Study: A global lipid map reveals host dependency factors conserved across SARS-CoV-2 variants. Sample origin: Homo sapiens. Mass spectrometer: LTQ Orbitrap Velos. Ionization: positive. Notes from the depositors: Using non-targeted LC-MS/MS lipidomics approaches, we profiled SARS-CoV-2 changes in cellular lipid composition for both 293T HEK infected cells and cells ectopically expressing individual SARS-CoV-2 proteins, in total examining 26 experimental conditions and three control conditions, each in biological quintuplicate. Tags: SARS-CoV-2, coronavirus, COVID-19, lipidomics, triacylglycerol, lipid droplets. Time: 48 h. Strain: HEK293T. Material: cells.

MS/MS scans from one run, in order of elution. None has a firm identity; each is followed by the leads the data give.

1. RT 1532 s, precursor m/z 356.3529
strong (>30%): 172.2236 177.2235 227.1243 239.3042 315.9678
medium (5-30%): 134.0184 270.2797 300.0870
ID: Composition C22H46NO2+; not identified further. Much of the strong signal is not assigned to this ion.

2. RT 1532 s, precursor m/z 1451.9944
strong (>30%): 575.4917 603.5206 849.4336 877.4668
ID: Best ion formula, uncertain: C79H146NaO17P2+. A better scan would help confirm this. Much of the strong signal is not assigned to this ion.

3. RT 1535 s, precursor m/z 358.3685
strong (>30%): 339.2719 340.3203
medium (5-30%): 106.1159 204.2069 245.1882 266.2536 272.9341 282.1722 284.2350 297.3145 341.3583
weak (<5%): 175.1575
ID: Composition C22H48NO2+; not identified further. Much of the strong signal is not assigned to this ion.

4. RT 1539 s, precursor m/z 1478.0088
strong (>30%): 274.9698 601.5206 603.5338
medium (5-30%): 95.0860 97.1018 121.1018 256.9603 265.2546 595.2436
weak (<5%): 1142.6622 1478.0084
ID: A weak lead: CL 72:5, C81H148O17P2, [M+Na]+. This ion alone may not settle the call.
Annotated peaks: 1478.0084 = C81H148NaO17P2+ precursor; 274.9698 = C3H10NaO9P2+; 121.1018 = C9H13+; 97.1018 = C7H13+; 95.0860 = C7H11+

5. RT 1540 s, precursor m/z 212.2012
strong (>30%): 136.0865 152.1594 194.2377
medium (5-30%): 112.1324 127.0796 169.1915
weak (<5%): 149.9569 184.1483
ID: Best ion formula, uncertain: C13H26NO+. Much of the strong signal is not assigned to this ion.

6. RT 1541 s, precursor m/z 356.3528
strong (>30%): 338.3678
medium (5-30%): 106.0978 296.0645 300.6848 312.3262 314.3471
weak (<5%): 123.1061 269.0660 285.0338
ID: Composition C22H46NO2+; not identified further. Much of the strong signal is not assigned to this ion.

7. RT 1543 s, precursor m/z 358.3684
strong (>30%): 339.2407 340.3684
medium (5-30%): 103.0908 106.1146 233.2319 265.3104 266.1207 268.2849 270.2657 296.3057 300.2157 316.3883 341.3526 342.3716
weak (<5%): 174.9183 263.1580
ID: Best ion formula, uncertain: C22H48NO2+. Much of the strong signal is not assigned to this ion.

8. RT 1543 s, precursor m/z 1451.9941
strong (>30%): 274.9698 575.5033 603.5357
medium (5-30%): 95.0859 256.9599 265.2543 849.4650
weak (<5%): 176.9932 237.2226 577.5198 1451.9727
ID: Likely formula C79H146O17P2 ([M+Na]+, ion C79H146NaO17P2+). Likely class: Glycerophospholipids.
Annotated peaks: 274.9698 = C3H10NaO9P2+; 256.9599 = C3H8NaO8P2+; 237.2226 = C16H29O+; 176.9932 = C3H7NaO5P+; 95.0859 = C7H11+

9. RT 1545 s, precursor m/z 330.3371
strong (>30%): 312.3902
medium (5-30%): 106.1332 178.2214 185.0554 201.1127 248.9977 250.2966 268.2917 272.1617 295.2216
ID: Best ion formula, uncertain: C20H44NO2+. Much of the strong signal is not assigned to this ion.

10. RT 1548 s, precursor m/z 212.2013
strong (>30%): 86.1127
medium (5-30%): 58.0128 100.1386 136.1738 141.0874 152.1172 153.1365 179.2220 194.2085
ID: Best ion formula, uncertain: C13H26NO+. Much of the strong signal is not assigned to this ion.

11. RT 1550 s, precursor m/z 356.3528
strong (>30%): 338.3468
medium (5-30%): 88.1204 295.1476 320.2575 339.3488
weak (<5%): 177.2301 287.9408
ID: Best ion formula, uncertain: C22H46NO2+.

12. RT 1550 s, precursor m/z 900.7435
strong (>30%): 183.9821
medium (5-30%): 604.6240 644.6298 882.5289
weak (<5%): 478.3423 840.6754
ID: Best ion formula, uncertain: C52H103NO8P+. A better scan would help confirm this. Much of the strong signal is not assigned to this ion.

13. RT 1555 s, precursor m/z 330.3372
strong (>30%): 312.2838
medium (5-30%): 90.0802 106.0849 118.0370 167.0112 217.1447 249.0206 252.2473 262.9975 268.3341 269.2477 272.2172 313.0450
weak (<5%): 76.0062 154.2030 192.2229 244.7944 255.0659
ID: Best ion formula, uncertain: C20H44NO2+. Much of the strong signal is not assigned to this ion.

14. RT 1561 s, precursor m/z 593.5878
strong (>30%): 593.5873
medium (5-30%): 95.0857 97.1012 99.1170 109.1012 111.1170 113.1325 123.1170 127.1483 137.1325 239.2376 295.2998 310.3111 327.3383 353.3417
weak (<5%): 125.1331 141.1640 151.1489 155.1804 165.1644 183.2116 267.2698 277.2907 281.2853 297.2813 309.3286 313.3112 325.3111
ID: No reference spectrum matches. Formula candidates: C39H77O3+ (score 0.81, explains 88%). The first would be C39H76O3 as [M+H]+. Assuming C39H77O3+: fragment formulas: 353.3417 C23H45O2+, 325.3111 C21H41O2+, 313.3112 C20H41O2+, 295.2998 C20H39O+, 281.2853 C19H37O+, 267.2698 C18H35O+, 239.2376 C16H31O+, 183.2116 C13H27+, 165.1644 C12H21+, 155.1804 C11H23+, 151.1489 C11H19+, 141.1640 C10H21+, 137.1325 C10H17+, 127.1483 C9H19+, 125.1331 C9H17+, 123.1170 C9H15+, 113.1325 C8H17+, 111.1170 C8H15+, 109.1012 C8H13+, 99.1170 C7H15+, 97.1012 C7H13+, 95.0857 C7H11+.

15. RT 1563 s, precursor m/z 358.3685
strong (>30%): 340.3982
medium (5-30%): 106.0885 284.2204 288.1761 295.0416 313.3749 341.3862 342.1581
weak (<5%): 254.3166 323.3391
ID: Best ion formula, uncertain: C22H48NO2+.

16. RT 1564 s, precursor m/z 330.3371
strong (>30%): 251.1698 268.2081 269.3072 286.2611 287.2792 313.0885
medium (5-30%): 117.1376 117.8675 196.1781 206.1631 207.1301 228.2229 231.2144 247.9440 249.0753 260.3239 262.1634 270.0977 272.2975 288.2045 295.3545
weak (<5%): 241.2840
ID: Best ion formula, uncertain: C20H44NO2+. Much of the strong signal is not assigned to this ion.

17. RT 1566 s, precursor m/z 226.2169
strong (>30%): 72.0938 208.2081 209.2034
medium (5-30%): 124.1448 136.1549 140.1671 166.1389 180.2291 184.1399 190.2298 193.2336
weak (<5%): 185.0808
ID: Best ion formula, uncertain: C14H28NO+.

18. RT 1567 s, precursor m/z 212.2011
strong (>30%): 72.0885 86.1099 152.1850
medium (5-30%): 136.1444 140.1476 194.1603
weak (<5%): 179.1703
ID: Best ion formula, uncertain: C13H26NO+. Much of the strong signal is not assigned to this ion.

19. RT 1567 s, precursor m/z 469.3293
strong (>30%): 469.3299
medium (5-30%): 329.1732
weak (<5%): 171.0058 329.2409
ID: Best ion formula, uncertain: C28H46NaO4+.
Annotated peaks: 469.3299 = C28H46NaO4+ precursor; 329.1732 = C18H26NaO4+
Candidates for C28H46O4 [M+Na]+, with the chance of each: bis(2-propylheptyl) benzene-1,2-dicarboxylate, CCCCCC(CCC)COC(=O)c1ccccc1C(=O)OCC(CCC)CCCCC: 26%; bis(5-methyl-2-propan-2-ylhexyl) benzene-1,2-dicarboxylate, CC(C)CCC(COC(=O)c1ccccc1C(=O)OCC(CCC(C)C)C(C)C)C(C)C: 6%; bis(3,7-dimethyloctyl) benzene-1,2-dicarboxylate, CC(C)CCCC(C)CCOC(=O)c1ccccc1C(=O)OCCC(C)CCCC(C)C: 5%; Didecyl phthalate, CCCCCCCCCCOC(=O)c1ccccc1C(=O)OCCCCCCCCCC: 4%; none of these: 59%
